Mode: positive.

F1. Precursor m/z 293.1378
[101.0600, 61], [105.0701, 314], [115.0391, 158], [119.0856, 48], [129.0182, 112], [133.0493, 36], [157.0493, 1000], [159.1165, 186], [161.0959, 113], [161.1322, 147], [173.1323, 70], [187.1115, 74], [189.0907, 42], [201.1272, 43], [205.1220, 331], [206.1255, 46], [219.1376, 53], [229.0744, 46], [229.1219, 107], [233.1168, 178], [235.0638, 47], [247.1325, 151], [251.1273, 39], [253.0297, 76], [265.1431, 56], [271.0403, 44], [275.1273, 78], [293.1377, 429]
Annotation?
Small ions: 173.1323 C13H17+, 161.1322 C12H17+, 159.1165 C12H15+, 157.0493 C7H9O4+, 129.0182 C5H5O4+, 115.0391 C5H7O3+, 105.0701 C8H9+, 101.0600 C5H9O2+. Retention time: 1911 s.

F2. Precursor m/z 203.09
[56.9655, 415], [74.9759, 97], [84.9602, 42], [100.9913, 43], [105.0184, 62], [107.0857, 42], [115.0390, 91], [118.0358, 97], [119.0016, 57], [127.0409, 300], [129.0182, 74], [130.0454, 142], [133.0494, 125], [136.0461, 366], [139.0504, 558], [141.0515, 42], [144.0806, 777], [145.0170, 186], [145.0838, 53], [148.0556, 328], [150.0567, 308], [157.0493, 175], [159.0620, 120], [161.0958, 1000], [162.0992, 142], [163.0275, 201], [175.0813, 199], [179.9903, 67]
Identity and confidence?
Small ions: 157.0493 C7H9O4+, 133.0494 C5H9O4+, 129.0182 C5H5O4+, 115.0390 C5H7O3+, 105.0184 C3H5O4+. Retention time: 1911 s.

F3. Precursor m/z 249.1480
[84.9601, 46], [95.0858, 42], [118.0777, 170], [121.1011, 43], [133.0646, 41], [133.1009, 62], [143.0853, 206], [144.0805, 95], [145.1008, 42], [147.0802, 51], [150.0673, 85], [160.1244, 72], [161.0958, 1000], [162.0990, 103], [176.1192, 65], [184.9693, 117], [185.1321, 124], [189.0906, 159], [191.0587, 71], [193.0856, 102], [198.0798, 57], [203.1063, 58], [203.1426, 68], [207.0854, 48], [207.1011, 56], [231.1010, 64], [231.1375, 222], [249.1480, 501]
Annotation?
Small ions: 143.0853 C11H11+, 133.1009 C10H13+. Retention time: 1911 s.

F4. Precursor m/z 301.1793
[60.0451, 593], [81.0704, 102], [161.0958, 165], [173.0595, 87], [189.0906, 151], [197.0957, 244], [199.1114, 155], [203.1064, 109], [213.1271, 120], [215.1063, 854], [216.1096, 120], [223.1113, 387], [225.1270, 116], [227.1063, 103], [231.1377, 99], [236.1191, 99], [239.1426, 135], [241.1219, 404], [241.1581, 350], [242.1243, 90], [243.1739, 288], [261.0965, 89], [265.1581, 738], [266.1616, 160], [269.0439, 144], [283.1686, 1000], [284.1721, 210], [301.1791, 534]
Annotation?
Unknown. Retention time: 1910 s.

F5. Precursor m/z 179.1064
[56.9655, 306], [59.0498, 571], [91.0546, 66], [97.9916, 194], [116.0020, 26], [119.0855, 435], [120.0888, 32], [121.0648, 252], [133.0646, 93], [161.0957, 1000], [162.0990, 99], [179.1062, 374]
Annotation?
Small ions: 121.0648 C8H9O+, 119.0855 C9H11+, 91.0546 C7H7+. Retention time: 1909 s.

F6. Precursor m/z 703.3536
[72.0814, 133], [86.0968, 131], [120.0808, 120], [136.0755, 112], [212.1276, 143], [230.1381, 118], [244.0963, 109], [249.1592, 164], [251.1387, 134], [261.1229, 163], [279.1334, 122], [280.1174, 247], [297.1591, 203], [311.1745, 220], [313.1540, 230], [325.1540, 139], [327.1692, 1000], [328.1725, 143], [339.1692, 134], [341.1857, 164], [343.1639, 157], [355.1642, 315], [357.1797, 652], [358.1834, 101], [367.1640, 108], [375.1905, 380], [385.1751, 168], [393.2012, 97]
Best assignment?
Small ions: 136.0755 C8H10NO+, 120.0808 C8H10N+, 86.0968 C5H12N+. Retention time: 1912 s.

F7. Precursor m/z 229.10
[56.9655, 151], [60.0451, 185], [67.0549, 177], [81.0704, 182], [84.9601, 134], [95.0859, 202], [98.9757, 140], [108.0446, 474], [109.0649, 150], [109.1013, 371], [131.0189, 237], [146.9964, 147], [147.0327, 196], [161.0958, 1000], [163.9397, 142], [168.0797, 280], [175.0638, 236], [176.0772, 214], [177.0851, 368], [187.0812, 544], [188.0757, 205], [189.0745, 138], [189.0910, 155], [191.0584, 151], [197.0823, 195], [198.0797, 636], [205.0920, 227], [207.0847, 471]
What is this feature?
Small ions: 109.1013 C8H13+, 109.0649 C7H9O+, 108.0446 C6H6NO+, 95.0859 C7H11+. Retention time: 1912 s.

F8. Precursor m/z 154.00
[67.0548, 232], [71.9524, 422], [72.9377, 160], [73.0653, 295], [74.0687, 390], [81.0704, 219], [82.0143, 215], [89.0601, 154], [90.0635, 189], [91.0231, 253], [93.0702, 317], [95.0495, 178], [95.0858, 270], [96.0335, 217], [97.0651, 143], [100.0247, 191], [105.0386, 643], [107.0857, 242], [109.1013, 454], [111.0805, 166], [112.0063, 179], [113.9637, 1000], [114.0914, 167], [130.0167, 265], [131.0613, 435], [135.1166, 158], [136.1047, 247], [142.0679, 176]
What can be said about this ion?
Unknown. Retention time: 1908 s.

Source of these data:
Organism: Aspergillus wentii
Mass spectrometer: Q Exactive
Study: FAC-MS A terreus
Repository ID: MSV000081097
